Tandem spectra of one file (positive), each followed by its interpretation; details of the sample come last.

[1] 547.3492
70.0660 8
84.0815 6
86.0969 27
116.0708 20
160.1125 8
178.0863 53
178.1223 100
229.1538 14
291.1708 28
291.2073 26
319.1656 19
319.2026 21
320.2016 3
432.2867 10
Small ions: 160.1125 C11H14N+, 116.0708 C5H10NO2+, 86.0969 C5H12N+, 84.0815 C5H10N+. Commonly read as 86.0969 (leucine or isoleucine immonium), though other structures fit. No confident formula. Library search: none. Eluted at 216 s.

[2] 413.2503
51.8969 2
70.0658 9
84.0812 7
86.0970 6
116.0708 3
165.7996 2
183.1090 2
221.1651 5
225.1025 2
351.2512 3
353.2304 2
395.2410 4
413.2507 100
Precursor loses H2O to 395.2410, C2H4O2 to 353.2304. Small ions: 116.0708 C5H10NO2+, 86.0970 C5H12N+, 84.0812 C5H10N+, 70.0658 C4H8N+. Commonly read as 86.0970 (leucine or isoleucine immonium), 84.0812 (lysine or pipecolate immonium), 70.0658 (proline immonium), though other structures fit. No confident formula. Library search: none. Eluted at 206 s.

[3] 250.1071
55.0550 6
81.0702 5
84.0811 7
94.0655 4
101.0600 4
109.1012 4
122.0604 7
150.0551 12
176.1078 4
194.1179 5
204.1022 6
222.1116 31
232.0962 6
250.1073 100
Ion formula C13H16NO4+; adduct and structure open. Eluted at 201 s.
Assigned peaks: 55.0550 C4H7+ loss of C9H9NO4 | 81.0702 C6H9+ loss of C7H7NO4 | 84.0811 C5H10N+ loss of C8H6O4 | 94.0655 C6H8N+ loss of C7H8O4 | 101.0600 C5H9O2+ loss of C8H7NO2 | 109.1012 C8H13+ loss of C5H3NO4 | 122.0604 C7H8NO+ loss of C6H8O3 | 150.0551 C8H8NO2+ loss of C5H8O2 | 176.1078 C11H14NO+ loss of C2H2O3 | 194.1179 C11H16NO2+ loss of C2O2 | 204.1022 C12H14NO2+ loss of CH2O2 | 232.0962 C13H14NO3+ loss of H2O | 250.1073 precursor

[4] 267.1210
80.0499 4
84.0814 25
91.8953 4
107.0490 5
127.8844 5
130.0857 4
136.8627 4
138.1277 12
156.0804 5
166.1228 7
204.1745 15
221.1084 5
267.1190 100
Small ions: 107.0490 C7H7O+, 84.0814 C5H10N+, 80.0499 C5H6N+. Commonly read as 84.0814 (lysine or pipecolate immonium), though other structures fit. No confident formula. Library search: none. Eluted at 210 s.

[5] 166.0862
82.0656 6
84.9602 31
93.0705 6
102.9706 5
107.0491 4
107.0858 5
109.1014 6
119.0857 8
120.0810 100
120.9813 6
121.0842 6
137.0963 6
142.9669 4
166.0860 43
Likely formula C9H11NO2 ([M+H]+, ion C9H12NO2+). Eluted at 208 s.
Possible structures for C9H11NO2 [M+H]+ (probability): Phenylalanine, NC(Cc1ccccc1)C(=O)O 16% | none of these 84%
Assigned peaks: 82.0656 C5H8N+ loss of C4H4O2 | 93.0705 C7H9+ loss of C2H3NO2 | 107.0491 C7H7O+ loss of C2H5NO | 107.0858 C8H11+ loss of CHNO2 | 120.0810 C8H10N+ loss of CH2O2 | 166.0860 precursor

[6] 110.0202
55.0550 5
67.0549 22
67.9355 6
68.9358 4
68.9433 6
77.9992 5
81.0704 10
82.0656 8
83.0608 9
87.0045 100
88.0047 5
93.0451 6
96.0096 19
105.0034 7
Reads as magnesium adduct ion (MgC2H4N3O+). A better scan would help confirm this. Eluted at 215 s.

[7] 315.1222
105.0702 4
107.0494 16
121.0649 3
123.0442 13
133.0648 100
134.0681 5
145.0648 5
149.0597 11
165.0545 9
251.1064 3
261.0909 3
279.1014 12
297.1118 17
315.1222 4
Tentatively 6-Hydroxyenterolactone, O=C1OCC(Cc2cccc(O)c2)C1Cc1cc(O)ccc1O or a related isomer (C18H18O5, [M+H]+). Likely class: Furanoid lignans. Eluted at 214 s.
Possible structures for C18H18O5 [M+H]+ (probability): 5-Hydroxyenterolactone, O=C1OCC(Cc2cccc(O)c2)C1Cc1cc(O)cc(O)c1 26% | 4'-Hydroxyenterolactone, O=C1OCC(Cc2ccc(O)c(O)c2)C1Cc1cccc(O)c1 10% | 4-Hydroxyenterolactone, O=C1OCC(Cc2cccc(O)c2)C1Cc1ccc(O)c(O)c1 8% | 6'-Hydroxyenterolactone, O=C1OCC(Cc2cc(O)ccc2O)C1Cc1cccc(O)c1 4% | 6-Hydroxyenterolactone, O=C1OCC(Cc2cccc(O)c2)C1Cc1cc(O)ccc1O 4% | none of these 48%
Assigned peaks: 105.0702 C8H9+ | 107.0494 C7H7O+ | 123.0442 C7H7O2+ loss of C11H12O3 | 133.0648 C9H9O+ loss of C9H10O4 | 145.0648 C10H9O+ loss of C8H10O4 | 149.0597 C9H9O2+ loss of C9H10O3 | 165.0545 C9H9O3+ loss of C9H10O2 | 279.1014 C18H15O3+ loss of 2 H2O | 297.1118 C18H17O4+ loss of H2O | 315.1222 precursor

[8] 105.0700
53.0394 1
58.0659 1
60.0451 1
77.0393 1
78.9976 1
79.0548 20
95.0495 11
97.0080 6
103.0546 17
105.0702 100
Ion formula C8H9+; adduct and structure open. Eluted at 218 s.

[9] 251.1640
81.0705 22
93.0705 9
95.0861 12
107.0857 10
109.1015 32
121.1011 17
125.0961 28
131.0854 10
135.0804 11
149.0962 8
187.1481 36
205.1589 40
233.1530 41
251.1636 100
Precursor loses H2O to 233.1530, CH2O2 to 205.1589, CH2O2 + H2O to 187.1481. Small ions: 149.0962 C10H13O+, 135.0804 C9H11O+, 131.0854 C10H11+, 125.0961 C8H13O+, 121.1011 C9H13+, 109.1015 C8H13+, 107.0857 C8H11+, 95.0861 C7H11+, 93.0705 C7H9+, 81.0705 C6H9+. No confident formula. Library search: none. Eluted at 209 s.

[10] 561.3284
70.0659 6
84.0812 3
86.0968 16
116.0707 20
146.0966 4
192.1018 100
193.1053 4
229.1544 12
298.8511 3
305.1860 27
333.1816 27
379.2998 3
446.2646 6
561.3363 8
Ion formula probably C29H45N4O7+. Eluted at 216 s.
Assigned peaks: 70.0659 C4H8N+ | 86.0968 C5H12N+ | 116.0707 C5H10NO2+ | 146.0966 C10H12N+ | 192.1018 C11H14NO2+ | 229.1544 C11H21N2O3+ | 305.1860 C17H25N2O3+ | 333.1816 C18H25N2O4+ | 446.2646 C24H36N3O5+ loss of C5H9NO2

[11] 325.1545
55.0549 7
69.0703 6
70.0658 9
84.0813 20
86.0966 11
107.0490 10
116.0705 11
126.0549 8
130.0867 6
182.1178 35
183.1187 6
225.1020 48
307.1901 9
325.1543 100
Ranked ion formulas (unconfirmed): C19H21N2O3+ (73% of fragment height). The first would be C19H20N2O3 as [M+H]+. Assuming C19H21N2O3+: fragments: 225.1020 C14H13N2O+, 182.1178 C10H16NO2+, 130.0867 C6H12NO2+, 126.0549 C6H8NO2+, 116.0705 C5H10NO2+, 107.0490 C7H7O+, 86.0966 C5H12N+, 84.0813 C5H10N+, 70.0658 C4H8N+, 69.0703 C5H9+, 55.0549 C4H7+. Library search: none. Eluted at 207 s.

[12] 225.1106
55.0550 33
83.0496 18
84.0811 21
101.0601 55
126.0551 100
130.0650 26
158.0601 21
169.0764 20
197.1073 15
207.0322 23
Small ions: 130.0650 C9H8N+, 101.0601 C5H9O2+, 84.0811 C5H10N+, 83.0496 C5H7O+. Commonly read as 130.0650 (indole methylene), 84.0811 (lysine or pipecolate immonium), though other structures fit. No confident formula. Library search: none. Eluted at 219 s.

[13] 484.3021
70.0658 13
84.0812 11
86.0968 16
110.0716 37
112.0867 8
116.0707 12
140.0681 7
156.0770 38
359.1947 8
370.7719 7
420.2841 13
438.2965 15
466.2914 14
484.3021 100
Likely formula C24H41N3O7 ([M+H]+, ion C24H42N3O7+). Likely class: Carboxylic acids and derivatives. A better scan would help confirm this. Eluted at 211 s.
Assigned peaks: 70.0658 C4H8N+ | 84.0812 C5H10N+ | 86.0968 C5H12N+ | 110.0716 C5H8N3+ | 112.0867 C5H10N3+ | 116.0707 C5H10NO2+ | 156.0770 C6H10N3O2+ | 359.1947 C17H29NO7+• | 438.2965 C23H40N3O5+ loss of CH2O2 | 466.2914 C24H40N3O6+ loss of H2O | 484.3021 precursor

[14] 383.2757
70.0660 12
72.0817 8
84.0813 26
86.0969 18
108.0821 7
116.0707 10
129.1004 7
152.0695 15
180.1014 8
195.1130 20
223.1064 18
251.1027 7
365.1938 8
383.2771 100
Small ions: 116.0707 C5H10NO2+, 86.0969 C5H12N+, 84.0813 C5H10N+. Commonly read as 86.0969 (leucine or isoleucine immonium), 84.0813 (lysine or pipecolate immonium), though other structures fit. No confident formula. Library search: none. Eluted at 216 s.

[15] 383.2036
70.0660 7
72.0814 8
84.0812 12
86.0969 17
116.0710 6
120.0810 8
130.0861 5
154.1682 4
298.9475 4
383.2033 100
Small ions: 120.0810 C8H10N+, 116.0710 C5H10NO2+, 86.0969 C5H12N+, 84.0812 C5H10N+, 72.0814 C4H10N+. Commonly read as 120.0810 (phenylalanine immonium), 86.0969 (leucine or isoleucine immonium), 84.0812 (lysine or pipecolate immonium), though other structures fit. No confident formula. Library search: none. Eluted at 210 s.

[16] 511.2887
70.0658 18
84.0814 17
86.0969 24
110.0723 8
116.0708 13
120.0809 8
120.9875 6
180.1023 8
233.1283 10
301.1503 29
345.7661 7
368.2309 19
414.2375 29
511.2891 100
Likely formula C26H40N4O5 ([M+Na]+, ion C26H40N4NaO5+). Eluted at 212 s.
Assigned peaks: 70.0658 C4H8N+ | 84.0814 C5H10N+ | 86.0969 C5H12N+ | 110.0723 C5H8N3+ | 116.0708 C5H10NO2+ | 120.0809 C8H10N+ | 180.1023 C10H14NO2+ | 233.1283 C13H17N2O2+ | 301.1503 C12H21N4O5+ | 368.2309 C20H31N3NaO2+ loss of C6H9NO3 | 414.2375 C21H33N3NaO4+ loss of C5H7NO | 511.2891 precursor

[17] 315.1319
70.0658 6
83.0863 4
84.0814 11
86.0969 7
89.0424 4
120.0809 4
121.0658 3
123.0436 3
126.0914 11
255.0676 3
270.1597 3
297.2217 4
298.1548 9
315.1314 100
Small ions: 126.0914 C7H12NO+, 120.0809 C8H10N+, 86.0969 C5H12N+, 84.0814 C5H10N+, 83.0863 C6H11+, 70.0658 C4H8N+. Commonly read as 120.0809 (phenylalanine immonium), 86.0969 (leucine or isoleucine immonium), 84.0814 (lysine or pipecolate immonium), though other structures fit. No confident formula. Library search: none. Eluted at 200 s.

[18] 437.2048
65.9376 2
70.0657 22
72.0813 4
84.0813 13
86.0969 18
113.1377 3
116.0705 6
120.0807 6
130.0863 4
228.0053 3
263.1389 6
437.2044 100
Likely formula C23H30N2O5 ([M+Na]+, ion C23H30N2NaO5+). Likely class: Phenols. This ion alone may not settle the call. Eluted at 199 s.
Assigned peaks: 70.0657 C4H8N+ | 72.0813 C4H10N+ | 84.0813 C5H10N+ | 86.0969 C5H12N+ | 116.0705 C5H10NO2+ | 120.0807 C8H10N+ | 130.0863 C6H12NO2+ | 263.1389 C14H19N2O3+ loss of C9H11NaO2 | 437.2044 precursor

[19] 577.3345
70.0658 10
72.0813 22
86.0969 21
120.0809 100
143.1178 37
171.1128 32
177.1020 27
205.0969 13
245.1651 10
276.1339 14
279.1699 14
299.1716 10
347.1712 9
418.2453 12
Likely formula C28H44N6O7 ([M+H]+, ion C28H45N6O7+). Eluted at 201 s.
Assigned peaks: 70.0658 C4H8N+ | 72.0813 C4H10N+ | 86.0969 C5H12N+ | 120.0809 C8H10N+ | 143.1178 C7H15N2O+ | 171.1128 C8H15N2O2+ | 177.1020 C10H13N2O+ | 205.0969 C11H13N2O2+ | 245.1651 C15H21N2O+ | 276.1339 C14H18N3O3+ | 279.1699 C15H23N2O3+ | 299.1716 C13H23N4O4+ | 347.1712 C17H23N4O4+ | 418.2453 C21H32N5O4+ loss of C7H13NO3

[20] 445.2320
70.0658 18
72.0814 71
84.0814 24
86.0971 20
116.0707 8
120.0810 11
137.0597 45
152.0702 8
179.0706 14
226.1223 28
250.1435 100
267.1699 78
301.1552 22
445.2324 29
Tentatively JBIR-94, COc1cc(CCC(=O)NCCCCNC(=O)CCc2ccc(O)c(OC)c2)ccc1O (C24H32N2O6, [M+H]+). Likely class: Phenols. Eluted at 203 s.
Possible structures for C24H32N2O6 [M+H]+ (probability): JBIR-94, COc1cc(CCC(=O)NCCCCNC(=O)CCc2ccc(O)c(OC)c2)ccc1O 65% | none of these 35%
Assigned peaks: 70.0658 C4H8N+ | 72.0814 C4H10N+ | 84.0814 C5H10N+ | 86.0971 C5H12N+ | 116.0707 C5H10NO2+ | 120.0810 C8H10N+ | 137.0597 C8H9O2+ | 152.0702 C8H10NO2+ | 179.0706 C10H11O3+ | 226.1223 C15H16NO+ | 250.1435 C14H20NO3+ loss of C10H13NO3 | 267.1699 C14H23N2O3+ loss of C10H10O3 | 301.1552 C17H21N2O3+ loss of C7H12O3 | 445.2324 precursor

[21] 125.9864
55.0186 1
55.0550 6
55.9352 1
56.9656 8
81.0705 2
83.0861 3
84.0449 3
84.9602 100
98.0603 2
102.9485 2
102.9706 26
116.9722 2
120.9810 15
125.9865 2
Reads as calcium adduct ion (CaC3H4NO2+). Eluted at 200 s.

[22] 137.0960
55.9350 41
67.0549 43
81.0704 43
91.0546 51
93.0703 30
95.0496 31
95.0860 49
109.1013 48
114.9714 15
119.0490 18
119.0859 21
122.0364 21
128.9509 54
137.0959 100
Ion formula C9H13O+; adduct and structure open. Eluted at 208 s.
Assigned peaks: 67.0549 C5H7+ loss of C4H6O | 81.0704 C6H9+ loss of C3H4O | 91.0546 C7H7+ loss of C2H6O | 93.0703 C7H9+ loss of C2H4O | 95.0496 C6H7O+ loss of C3H6 | 95.0860 C7H11+ loss of C2H2O | 109.1013 C8H13+ loss of CO | 119.0859 C9H11+ loss of H2O | 137.0959 precursor

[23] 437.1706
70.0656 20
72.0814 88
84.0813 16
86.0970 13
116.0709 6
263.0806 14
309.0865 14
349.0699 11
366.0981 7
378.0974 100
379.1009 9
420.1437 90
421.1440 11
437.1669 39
Ion formula probably C24H25N2O6+. Eluted at 207 s.
Assigned peaks: 70.0656 C4H8N+ | 72.0814 C4H10N+ | 84.0813 C5H10N+ | 86.0970 C5H12N+ | 116.0709 C5H10NO2+ | 309.0865 C17H13N2O4+ loss of C7H12O2 | 349.0699 C20H13O6+ loss of C4H12N2 | 366.0981 C20H16NO6+ loss of C4H9N | 378.0974 C21H16NO6+ loss of C3H9N | 420.1437 C24H22NO6+ loss of NH3 | 437.1669 precursor

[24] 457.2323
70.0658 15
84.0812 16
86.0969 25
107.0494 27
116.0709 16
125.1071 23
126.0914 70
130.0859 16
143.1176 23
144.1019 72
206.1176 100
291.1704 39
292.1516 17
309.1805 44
Ion formula probably C25H33N2O6+. Eluted at 200 s.
Possible structures for C25H32N2O6 [M+H]+ (probability): O=C(O)CCCN(CCCNC(=O)CCc1ccc(O)cc1)C(=O)CCc1ccc(O)cc1 (in silico) 12% | none of these 88%
Assigned peaks: 70.0658 C4H8N+ | 84.0812 C5H10N+ | 86.0969 C5H12N+ | 107.0494 C7H7O+ | 116.0709 C5H10NO2+ | 125.1071 C7H13N2+ | 126.0914 C7H12NO+ | 130.0859 C6H12NO2+ | 143.1176 C7H15N2O+ | 144.1019 C7H14NO2+ | 206.1176 C12H16NO2+ | 291.1704 C16H23N2O3+ loss of C9H10O3 | 309.1805 C16H25N2O4+ loss of C9H8O2

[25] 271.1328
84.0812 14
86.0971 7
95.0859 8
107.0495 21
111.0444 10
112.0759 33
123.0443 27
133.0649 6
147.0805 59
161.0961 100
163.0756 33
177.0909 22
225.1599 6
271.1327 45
Small ions: 123.0443 C7H7O2+, 112.0759 C6H10NO+, 111.0444 C6H7O2+, 107.0495 C7H7O+, 95.0859 C7H11+, 86.0971 C5H12N+, 84.0812 C5H10N+. No confident formula. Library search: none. Eluted at 209 s.

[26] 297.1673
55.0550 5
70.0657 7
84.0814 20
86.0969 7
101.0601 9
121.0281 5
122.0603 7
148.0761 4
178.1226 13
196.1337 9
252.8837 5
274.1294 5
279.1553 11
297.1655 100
Small ions: 122.0603 C7H8NO+, 101.0601 C5H9O2+, 86.0969 C5H12N+, 84.0814 C5H10N+, 70.0657 C4H8N+. Commonly read as 86.0969 (leucine or isoleucine immonium), 84.0814 (lysine or pipecolate immonium), 70.0657 (proline immonium), though other structures fit. No confident formula. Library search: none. Eluted at 200 s.

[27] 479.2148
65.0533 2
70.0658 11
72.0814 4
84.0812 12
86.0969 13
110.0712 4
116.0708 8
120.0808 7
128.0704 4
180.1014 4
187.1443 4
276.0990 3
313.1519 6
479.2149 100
Small ions: 120.0808 C8H10N+, 116.0708 C5H10NO2+, 110.0712 C5H8N3+, 86.0969 C5H12N+, 84.0812 C5H10N+, 72.0814 C4H10N+, 70.0658 C4H8N+. Commonly read as 120.0808 (phenylalanine immonium), 110.0712 (histidine immonium), 86.0969 (leucine or isoleucine immonium), though other structures fit. No confident formula. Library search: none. Eluted at 202 s.

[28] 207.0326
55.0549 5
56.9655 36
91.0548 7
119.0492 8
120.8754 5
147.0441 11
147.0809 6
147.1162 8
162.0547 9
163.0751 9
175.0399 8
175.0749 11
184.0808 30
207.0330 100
Reads as calcium adduct ion (CaC9H11O3+). Eluted at 219 s.

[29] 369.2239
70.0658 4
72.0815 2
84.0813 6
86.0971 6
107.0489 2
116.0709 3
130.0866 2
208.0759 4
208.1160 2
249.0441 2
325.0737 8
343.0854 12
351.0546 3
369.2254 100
Small ions: 130.0866 C6H12NO2+, 116.0709 C5H10NO2+, 86.0971 C5H12N+, 84.0813 C5H10N+, 72.0815 C4H10N+, 70.0658 C4H8N+. Commonly read as 86.0971 (leucine or isoleucine immonium), 84.0813 (lysine or pipecolate immonium), 70.0658 (proline immonium), though other structures fit. No confident formula. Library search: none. Eluted at 203 s.

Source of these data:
Organism: Rattus norvegicus
Instrument: Q Exactive
Preparation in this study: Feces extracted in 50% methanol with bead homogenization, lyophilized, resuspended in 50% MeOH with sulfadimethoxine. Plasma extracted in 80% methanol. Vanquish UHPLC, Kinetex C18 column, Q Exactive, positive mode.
Run details: time: time point 1; latitude and longitude as deposited: 42.06 N, 87.67 W; extract: methanol-water methanol-water (1:1); treatment: control diet; strain: Sprague Dawley; material: feces; method: C18 reverse phase, positive mode, Q Exactive
Data set: ONR Primary - Stool and Plasma
